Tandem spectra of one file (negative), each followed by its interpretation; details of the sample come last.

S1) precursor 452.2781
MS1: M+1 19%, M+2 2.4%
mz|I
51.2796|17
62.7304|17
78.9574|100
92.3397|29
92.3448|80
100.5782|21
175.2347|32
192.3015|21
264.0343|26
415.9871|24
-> Ion formula probably C21H43NO7P-. Much of the strong signal is not assigned to this ion. Eluted at 470 s. Energy setting: 60.

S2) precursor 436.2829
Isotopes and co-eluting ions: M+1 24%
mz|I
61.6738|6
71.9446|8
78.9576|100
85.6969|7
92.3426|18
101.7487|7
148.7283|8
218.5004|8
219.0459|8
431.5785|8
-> Ion formula probably C21H43NO6P-. Eluted at 472 s. Energy setting: 60.

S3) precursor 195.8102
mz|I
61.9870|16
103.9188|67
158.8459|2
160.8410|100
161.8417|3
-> Likely inorganic or metal-containing ion. Confidence 0.80. Eluted at 474 s. Energy setting: 60.

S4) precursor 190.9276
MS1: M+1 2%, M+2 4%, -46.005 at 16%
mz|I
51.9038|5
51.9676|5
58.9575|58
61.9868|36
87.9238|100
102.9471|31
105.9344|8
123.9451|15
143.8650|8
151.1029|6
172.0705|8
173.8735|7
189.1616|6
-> Likely inorganic or metal-containing ion. Confidence 0.80. Eluted at 476 s. Energy setting: 60.

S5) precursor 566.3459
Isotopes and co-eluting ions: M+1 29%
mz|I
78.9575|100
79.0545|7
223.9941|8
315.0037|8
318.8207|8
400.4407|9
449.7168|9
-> Ion formula probably C27H53NO9P-. This scan alone may not settle the call. Much of the strong signal is not assigned to this ion. Eluted at 478 s. Energy setting: 60.

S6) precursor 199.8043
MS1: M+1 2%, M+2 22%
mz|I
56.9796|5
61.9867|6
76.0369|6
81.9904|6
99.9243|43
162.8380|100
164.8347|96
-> Likely inorganic or metal-containing ion. This scan alone may not settle the call. Confidence 0.78. Eluted at 479 s. Energy setting: 60.

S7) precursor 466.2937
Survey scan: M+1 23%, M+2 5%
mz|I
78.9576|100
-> Ion formula probably C22H45NO7P-. This scan alone may not settle the call. Eluted at 480 s. Energy setting: 60.

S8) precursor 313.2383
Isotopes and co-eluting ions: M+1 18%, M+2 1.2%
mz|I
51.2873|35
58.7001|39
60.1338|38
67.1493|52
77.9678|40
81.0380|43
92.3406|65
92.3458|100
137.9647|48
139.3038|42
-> Ion formula probably C18H33O4-. Much of the strong signal is not assigned to this ion. Eluted at 481 s. Energy setting: 60.

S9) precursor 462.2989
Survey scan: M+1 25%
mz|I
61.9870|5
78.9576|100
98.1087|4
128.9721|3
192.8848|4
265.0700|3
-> Ion formula probably C23H45NO6P-. Eluted at 481 s. Energy setting: 60.

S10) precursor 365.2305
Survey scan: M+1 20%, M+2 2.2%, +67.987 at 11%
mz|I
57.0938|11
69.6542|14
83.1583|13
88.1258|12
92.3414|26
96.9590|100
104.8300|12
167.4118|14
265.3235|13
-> Ion formula probably C19H34NaO5-. This ion alone may not settle the call. Much of the strong signal is not assigned to this ion. Eluted at 483 s. Energy setting: 60.

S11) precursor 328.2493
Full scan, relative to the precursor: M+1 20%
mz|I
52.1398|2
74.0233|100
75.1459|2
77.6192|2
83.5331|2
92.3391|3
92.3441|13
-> Ion formula probably C18H34NO4-. This scan alone may not settle the call. Eluted at 483 s. Energy setting: 60.

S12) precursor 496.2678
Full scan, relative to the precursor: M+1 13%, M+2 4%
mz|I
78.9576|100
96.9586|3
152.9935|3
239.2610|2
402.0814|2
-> Ion formula probably C22H43NO9P-. This scan alone may not settle the call. Eluted at 485 s. Energy setting: 60.

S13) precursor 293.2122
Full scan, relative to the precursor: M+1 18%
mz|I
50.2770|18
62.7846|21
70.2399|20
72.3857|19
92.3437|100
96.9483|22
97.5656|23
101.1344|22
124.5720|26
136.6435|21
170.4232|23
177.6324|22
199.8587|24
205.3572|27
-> Ion formula probably C18H29O3-. Much of the strong signal is not assigned to this ion. Eluted at 485 s. Energy setting: 60.

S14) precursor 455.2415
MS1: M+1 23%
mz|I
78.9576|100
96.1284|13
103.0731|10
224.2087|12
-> Ion formula probably C20H40O9P-. Eluted at 485 s. Energy setting: 60.

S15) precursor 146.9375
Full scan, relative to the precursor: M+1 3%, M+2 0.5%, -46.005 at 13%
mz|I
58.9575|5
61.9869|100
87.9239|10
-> Likely inorganic or metal-containing ion. Confidence 0.80. Eluted at 491 s. Energy setting: 60.

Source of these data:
Instrument: Thermo Q Exactive Orbitrap
Preparation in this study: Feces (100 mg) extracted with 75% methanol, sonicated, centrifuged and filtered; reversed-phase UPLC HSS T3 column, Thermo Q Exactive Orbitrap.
Sample: run type: pooled QC; chromatography: Reversed phase; ACQUITY UPLC HSS T3 (100 x 2.1mm, 1.8um); material: Feces; duration: 2 weeks
Dataset: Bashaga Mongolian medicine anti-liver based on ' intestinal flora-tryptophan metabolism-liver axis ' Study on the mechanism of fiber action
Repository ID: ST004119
